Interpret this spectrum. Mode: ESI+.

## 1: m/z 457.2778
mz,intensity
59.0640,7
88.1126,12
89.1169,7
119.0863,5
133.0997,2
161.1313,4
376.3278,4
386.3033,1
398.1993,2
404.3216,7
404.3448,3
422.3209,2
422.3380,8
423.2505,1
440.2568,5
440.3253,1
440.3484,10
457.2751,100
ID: Fragments with one fitting formula: 119.0863 C9H11+, 88.1126 C5H14N+. RT = 0.8 min

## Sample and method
Organism: Homo sapiens
Study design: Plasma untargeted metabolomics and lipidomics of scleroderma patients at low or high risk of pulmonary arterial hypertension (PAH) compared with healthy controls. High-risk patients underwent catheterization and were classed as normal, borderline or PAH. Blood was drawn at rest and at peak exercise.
Run details: material: plasma; clinical group: scleroderma, high risk, normal pulmonary pressures; treatment: rest; method: reversed-phase LC-MS, positive mode, QTOF
Project: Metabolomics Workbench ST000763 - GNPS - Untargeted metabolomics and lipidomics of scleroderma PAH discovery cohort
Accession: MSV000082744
